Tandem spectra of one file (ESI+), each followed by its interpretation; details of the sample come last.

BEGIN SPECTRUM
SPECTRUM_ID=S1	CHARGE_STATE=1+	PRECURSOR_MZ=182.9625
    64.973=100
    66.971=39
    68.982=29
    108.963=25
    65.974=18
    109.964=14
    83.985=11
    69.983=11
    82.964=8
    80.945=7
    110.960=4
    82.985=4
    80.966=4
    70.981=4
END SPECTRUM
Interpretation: Reads as inorganic or metal-containing ion. Confidence 0.80. RT = 0.2 min

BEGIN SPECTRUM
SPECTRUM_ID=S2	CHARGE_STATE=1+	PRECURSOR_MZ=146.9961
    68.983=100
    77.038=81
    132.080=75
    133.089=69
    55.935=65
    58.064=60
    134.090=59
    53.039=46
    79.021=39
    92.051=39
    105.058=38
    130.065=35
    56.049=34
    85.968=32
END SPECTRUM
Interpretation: Reads as inorganic or metal-containing ion. A better scan would help confirm this. Confidence 0.72. RT = 0.5 min

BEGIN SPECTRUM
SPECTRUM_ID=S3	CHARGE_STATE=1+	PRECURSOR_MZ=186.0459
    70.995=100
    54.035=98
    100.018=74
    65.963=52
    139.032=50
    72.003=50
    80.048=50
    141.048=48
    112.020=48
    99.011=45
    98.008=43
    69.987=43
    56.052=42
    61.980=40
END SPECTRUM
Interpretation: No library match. Formula: undetermined. Small ions: 54.035 C3H4N+. RT = 0.4 min

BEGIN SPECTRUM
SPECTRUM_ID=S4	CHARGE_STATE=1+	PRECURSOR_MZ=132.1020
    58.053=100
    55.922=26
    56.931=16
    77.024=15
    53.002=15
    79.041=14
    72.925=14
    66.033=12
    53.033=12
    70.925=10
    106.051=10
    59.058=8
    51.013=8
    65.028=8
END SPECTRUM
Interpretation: The ion is C6H14NO2+. Much of the strong signal is not assigned to this ion. RT = 0.4 min

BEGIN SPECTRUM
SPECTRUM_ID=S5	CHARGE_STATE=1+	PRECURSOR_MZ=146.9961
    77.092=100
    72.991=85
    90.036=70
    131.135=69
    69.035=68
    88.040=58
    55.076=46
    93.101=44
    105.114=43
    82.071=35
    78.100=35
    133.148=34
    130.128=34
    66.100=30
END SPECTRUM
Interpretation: Reads as inorganic or metal-containing ion. A better scan would help confirm this. Confidence 0.61. RT = 0.5 min

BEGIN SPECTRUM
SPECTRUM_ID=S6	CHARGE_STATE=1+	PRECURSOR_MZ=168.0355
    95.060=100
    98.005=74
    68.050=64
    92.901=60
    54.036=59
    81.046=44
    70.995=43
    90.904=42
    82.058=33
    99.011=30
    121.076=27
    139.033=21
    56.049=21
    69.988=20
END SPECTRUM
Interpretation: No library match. Formula: undetermined. Small ions: 81.046 C4H5N2+. RT = 0.3 min

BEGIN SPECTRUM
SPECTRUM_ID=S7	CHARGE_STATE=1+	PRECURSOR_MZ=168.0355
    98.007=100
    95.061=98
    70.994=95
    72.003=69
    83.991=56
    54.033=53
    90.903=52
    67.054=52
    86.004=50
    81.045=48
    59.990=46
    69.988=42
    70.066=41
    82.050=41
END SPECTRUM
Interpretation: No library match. Formula: undetermined. Small ions: 95.061 C5H7N2+, 81.045 C4H5N2+. RT = 0.4 min

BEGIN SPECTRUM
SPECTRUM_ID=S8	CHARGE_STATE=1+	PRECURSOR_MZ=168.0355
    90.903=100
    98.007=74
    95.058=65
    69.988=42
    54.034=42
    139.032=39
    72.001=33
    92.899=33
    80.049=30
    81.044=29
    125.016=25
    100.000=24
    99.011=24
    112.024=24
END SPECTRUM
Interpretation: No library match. Formula: undetermined. RT = 0.3 min

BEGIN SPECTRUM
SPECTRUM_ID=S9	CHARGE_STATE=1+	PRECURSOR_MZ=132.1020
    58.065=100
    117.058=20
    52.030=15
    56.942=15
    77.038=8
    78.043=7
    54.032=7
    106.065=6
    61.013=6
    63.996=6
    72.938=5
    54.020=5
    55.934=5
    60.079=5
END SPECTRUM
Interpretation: C6H14NO2+; most likely C6H13NO2 as [M+H]+. No structure assigned. Confidence 0.76. RT = 0.5 min.
Peaks: m/z 58.065 C3H8N+

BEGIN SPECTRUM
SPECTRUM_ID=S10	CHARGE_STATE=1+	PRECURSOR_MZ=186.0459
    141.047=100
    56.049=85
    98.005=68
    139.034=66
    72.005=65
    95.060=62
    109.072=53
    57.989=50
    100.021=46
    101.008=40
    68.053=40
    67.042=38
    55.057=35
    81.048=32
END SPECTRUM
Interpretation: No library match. Formula: undetermined. RT = 0.4 min

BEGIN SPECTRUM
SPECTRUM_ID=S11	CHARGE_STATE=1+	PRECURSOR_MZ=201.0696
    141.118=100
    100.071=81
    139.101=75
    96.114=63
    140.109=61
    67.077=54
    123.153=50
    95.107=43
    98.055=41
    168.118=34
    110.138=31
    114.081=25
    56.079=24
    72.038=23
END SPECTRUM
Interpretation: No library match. Formula: undetermined. RT = 0.4 min

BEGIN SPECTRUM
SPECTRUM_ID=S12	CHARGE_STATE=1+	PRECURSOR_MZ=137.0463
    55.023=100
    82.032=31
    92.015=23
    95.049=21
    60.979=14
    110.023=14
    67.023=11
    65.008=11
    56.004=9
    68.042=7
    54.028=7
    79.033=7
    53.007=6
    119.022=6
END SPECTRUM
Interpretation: The ion is C5H5N4O+. A better scan would help confirm this. Much of the strong signal is not assigned to this ion. RT = 0.4 min

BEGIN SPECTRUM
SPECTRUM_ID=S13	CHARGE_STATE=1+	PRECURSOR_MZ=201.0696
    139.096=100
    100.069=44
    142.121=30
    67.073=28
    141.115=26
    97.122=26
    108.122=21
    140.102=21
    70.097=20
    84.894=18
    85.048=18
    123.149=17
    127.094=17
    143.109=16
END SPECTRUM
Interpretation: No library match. Formula: undetermined. RT = 0.4 min

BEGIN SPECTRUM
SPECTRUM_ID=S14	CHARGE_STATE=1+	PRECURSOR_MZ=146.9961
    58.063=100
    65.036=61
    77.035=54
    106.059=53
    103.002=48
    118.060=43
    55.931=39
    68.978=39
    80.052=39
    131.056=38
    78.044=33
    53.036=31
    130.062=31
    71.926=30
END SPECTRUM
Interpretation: Reads as inorganic or metal-containing ion. A better scan would help confirm this. Confidence 0.65. RT = 0.5 min

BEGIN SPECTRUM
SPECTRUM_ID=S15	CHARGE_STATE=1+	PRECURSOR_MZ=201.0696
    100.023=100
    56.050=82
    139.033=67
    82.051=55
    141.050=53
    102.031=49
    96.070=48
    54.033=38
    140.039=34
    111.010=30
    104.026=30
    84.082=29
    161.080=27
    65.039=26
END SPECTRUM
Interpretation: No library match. Formula: undetermined. Neutral losses: C2H4O2 to 141.050. Small ions: 84.082 C5H10N+, 65.039 C5H5+, 56.050 C3H6N+, 54.033 C3H4N+. RT = 0.5 min

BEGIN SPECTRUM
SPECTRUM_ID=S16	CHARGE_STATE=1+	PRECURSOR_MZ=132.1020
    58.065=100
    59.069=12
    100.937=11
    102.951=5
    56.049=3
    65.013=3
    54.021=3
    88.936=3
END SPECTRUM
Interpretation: C6H14NO2+; most likely C6H13NO2 as [M+H]+. No structure assigned. Confidence 0.86. RT = 0.3 min.
Peaks: m/z 58.065 C3H8N+

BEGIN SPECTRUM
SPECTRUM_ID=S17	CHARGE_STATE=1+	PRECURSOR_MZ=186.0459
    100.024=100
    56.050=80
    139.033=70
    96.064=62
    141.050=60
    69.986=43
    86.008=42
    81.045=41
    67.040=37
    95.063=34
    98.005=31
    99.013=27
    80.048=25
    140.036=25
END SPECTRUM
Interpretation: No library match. Formula: undetermined. Small ions: 81.045 C4H5N2+. RT = 0.4 min

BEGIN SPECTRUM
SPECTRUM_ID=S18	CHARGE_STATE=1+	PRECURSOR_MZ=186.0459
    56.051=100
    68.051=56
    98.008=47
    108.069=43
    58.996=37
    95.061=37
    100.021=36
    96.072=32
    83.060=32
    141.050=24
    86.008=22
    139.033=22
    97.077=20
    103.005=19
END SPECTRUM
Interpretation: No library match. Formula: undetermined. Small ions: 95.061 C5H7N2+, 56.051 C3H6N+. RT = 0.4 min

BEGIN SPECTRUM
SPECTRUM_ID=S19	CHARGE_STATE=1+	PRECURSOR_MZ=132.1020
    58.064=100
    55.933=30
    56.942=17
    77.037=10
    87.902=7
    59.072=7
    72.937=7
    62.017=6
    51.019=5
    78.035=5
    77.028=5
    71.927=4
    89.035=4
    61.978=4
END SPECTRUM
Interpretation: C6H14NO2+; most likely C6H13NO2 as [M+H]+. No structure assigned. Confidence 0.80. RT = 0.4 min.
Peaks: m/z 58.064 C3H8N+

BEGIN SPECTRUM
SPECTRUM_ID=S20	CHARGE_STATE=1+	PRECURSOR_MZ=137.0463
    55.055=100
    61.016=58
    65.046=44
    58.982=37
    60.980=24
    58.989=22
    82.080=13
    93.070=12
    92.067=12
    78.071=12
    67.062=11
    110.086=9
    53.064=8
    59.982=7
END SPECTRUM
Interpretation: Ion formula probably C5H5N4O+. A better scan would help confirm this. Much of the strong signal is not assigned to this ion. RT = 0.4 min

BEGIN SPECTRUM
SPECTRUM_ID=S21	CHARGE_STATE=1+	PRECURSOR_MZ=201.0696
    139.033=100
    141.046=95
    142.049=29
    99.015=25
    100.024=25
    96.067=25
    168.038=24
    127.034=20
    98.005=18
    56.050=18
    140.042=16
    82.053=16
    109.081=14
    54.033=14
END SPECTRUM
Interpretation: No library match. Formula: undetermined. Small ions: 56.050 C3H6N+, 54.033 C3H4N+. RT = 0.4 min

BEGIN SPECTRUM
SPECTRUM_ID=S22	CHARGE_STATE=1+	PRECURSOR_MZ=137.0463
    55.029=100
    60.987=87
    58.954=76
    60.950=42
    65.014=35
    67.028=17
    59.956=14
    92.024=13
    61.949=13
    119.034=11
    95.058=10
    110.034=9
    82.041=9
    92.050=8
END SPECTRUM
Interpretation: C5H5N4O+; most likely C5H4N4O as [M+H]+. No structure assigned. Much of the strong signal is not assigned to this ion. RT = 0.3 min

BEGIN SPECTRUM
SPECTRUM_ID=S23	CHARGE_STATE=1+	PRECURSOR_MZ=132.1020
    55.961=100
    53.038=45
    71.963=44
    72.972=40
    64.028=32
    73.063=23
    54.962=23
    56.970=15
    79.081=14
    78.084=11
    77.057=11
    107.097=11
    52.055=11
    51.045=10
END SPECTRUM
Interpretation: Ion formula probably C6H14NO2+. A better scan would help confirm this. Much of the strong signal is not assigned to this ion. RT = 0.4 min

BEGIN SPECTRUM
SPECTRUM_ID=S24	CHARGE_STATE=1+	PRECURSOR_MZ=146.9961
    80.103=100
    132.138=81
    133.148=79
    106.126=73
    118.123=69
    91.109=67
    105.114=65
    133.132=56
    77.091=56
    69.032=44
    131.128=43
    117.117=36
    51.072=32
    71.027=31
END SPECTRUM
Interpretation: Reads as inorganic or metal-containing ion. A better scan would help confirm this. Confidence 0.72. RT = 0.5 min

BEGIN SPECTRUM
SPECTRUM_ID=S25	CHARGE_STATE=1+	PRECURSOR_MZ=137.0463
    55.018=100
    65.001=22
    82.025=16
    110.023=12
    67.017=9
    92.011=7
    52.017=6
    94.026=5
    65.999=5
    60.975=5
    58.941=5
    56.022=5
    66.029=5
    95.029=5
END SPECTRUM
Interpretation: C5H5N4O+; most likely C5H4N4O as [M+H]+. No structure assigned. A better scan would help confirm this. Confidence 0.91. RT = 0.4 min.
Peaks: m/z 55.018 C3H3O+; m/z 52.017 C3H2N+

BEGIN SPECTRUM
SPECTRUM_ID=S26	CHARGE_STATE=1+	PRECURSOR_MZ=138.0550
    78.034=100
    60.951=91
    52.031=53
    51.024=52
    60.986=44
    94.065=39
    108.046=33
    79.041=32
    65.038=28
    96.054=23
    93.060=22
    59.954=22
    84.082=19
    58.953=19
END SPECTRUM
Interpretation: The ion is C7H8NO2+. RT = 0.3 min

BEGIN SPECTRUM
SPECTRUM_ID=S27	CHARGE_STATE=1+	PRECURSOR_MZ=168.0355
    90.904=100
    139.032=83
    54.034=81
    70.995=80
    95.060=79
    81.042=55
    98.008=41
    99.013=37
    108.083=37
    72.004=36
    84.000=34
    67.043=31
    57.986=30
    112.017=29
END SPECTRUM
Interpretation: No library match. Formula: undetermined. RT = 0.4 min

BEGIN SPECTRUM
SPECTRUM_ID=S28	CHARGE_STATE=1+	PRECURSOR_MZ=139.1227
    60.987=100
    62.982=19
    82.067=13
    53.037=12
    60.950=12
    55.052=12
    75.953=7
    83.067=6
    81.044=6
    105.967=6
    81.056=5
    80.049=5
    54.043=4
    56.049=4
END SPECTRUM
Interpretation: The ion is C8H15N2+. A better scan would help confirm this. Much of the strong signal is not assigned to this ion. RT = 0.5 min

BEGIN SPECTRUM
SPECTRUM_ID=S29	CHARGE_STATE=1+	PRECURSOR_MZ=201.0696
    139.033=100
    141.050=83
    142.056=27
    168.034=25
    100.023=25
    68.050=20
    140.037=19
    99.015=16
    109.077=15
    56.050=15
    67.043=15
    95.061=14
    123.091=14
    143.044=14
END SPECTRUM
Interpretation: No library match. Formula: undetermined. Neutral losses: C2H4O2 to 141.050. Small ions: 123.091 C7H11N2+, 109.077 C6H9N2+, 95.061 C5H7N2+, 68.050 C4H6N+, 56.050 C3H6N+. RT = 0.3 min

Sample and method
Organism listed for the study: Marine sponges, algae and tunicates
Study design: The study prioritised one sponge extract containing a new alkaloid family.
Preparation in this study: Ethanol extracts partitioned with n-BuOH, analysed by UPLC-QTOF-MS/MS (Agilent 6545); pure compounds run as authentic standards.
Run details: material: marine sponge n-BuOH extract; extract: n-BuOH partition of EtOH extract; method: UPLC-QTOF MS/MS, Agilent 6545
Data set: Marine Specimens Lab
MassIVE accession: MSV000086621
